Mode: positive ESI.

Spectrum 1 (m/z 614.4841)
pico 415.2540 intens. 1000 "C18H39O10+"
pico 614.4843 intens. 426 "C31H68NO10+ (precursor)"
pico 177.1125 intens. 152 "C8H17O4+"
pico 133.0859 intens. 136 "C6H13O3+"
pico 221.1386 intens. 82 "C10H21O5+"
pico 597.4554 intens. 41 "C31H65O10+"
pico 371.2276 intens. 41 "C16H35O9+"
pico 327.2031 intens. 40
pico 265.1645 intens. 26
pico 309.1914 intens. 25
Which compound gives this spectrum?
Ion C31H68NO10+, likely [M+NH4]+ of C31H64O10; structure open. Eluted at 11.0 min.
Candidates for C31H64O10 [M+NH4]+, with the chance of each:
0.05 CCCCCCCCCCCCCOCCOCCOCCOCCOCCOCCOCCOCCOCCO
0.05 CCCCCCCC(CCCCC)OCCOCCOCCOCCOCCOCCOCCOCCOCCO
0.03 CCCCCCCCCCCC(C)OCCOCCOCCOCCOCCOCCOCCOCCOCCO (in silico)
0.87 other

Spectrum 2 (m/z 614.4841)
pico 415.2540 intens. 1000 "C18H39O10+"
pico 614.4835 intens. 422 "C31H68NO10+ (precursor)"
pico 133.0855 intens. 151 "C6H13O3+"
pico 177.1118 intens. 141 "C8H17O4+"
pico 221.1386 intens. 49 "C10H21O5+"
pico 597.4581 intens. 48 "C31H65O10+"
pico 371.2278 intens. 41 "C16H35O9+"
pico 327.2018 intens. 40
pico 265.1650 intens. 37
pico 309.1899 intens. 24
What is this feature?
Ion C31H68NO10+, likely [M+NH4]+ of C31H64O10; structure open. Eluted at 11.0 min.
Candidates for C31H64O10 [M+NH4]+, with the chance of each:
0.05 CCCCCCCCCCCCCOCCOCCOCCOCCOCCOCCOCCOCCOCCO
0.05 CCCCCCCC(CCCCC)OCCOCCOCCOCCOCCOCCOCCOCCOCCO
0.03 CCCCCCCCCCCC(C)OCCOCCOCCOCCOCCOCCOCCOCCOCCO (in silico)
0.87 other

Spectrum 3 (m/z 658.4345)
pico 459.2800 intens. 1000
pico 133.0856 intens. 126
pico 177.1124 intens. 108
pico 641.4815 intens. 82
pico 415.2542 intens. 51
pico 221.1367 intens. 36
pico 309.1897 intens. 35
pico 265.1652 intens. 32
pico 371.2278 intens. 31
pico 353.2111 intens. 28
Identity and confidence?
Tentative formulas, best first: C31H64NO13+ 0.22. Fragments with one fitting formula: 133.0856 C6H13O3+. Eluted at 11.0 min.

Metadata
Sample origin: Streptomyces sp. MBT84
MS platform: Shimadzu 9030 QTOF mass spectrometer
Medium: minimal medium agar with 1% glycerol, 0.5% mannitol, 25 mM TES
Material: agar culture extract
Time: 5 days
Treatment: control (no catechol)
Dataset: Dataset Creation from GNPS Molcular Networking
